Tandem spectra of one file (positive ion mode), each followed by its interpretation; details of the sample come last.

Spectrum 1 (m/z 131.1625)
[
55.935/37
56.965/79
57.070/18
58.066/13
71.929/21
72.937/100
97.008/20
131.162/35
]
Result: Best ion formula, uncertain: C8H20N+. The selected precursor is its M+1 isotope peak. tR 6.8 min.

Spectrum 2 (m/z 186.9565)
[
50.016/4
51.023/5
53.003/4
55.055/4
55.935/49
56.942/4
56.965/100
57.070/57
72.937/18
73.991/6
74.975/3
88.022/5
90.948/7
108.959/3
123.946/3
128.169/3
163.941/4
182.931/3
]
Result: Likely inorganic or metal-containing ion. Estimated probability 0.80. tR 6.8 min.

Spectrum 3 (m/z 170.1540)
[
50.016/18 (C4H2+•)
53.039/19 (C4H5+)
55.055/75 (C4H7+)
55.935/57
56.965/26
57.070/8 (C4H9+)
69.070/8 (C5H9+)
72.045/100 (C3H6NO+ (C7H14 lost))
83.086/7 (C6H11+ (C4H9NO lost))
89.071/41
95.049/24
97.008/25
100.112/6 (C6H14N+ (C4H6O lost))
107.086/7 (C8H11+ (C2H9NO lost))
115.054/11
128.951/10
146.962/7
170.155/38 (C10H20NO+ (precursor))
]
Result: C10H20NO+; most likely C10H19NO as [M+H]+. No structure assigned. Estimated probability 0.79. tR 6.8 min.

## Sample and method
Organism: Homo sapiens
Instrument: Q Exactive
Study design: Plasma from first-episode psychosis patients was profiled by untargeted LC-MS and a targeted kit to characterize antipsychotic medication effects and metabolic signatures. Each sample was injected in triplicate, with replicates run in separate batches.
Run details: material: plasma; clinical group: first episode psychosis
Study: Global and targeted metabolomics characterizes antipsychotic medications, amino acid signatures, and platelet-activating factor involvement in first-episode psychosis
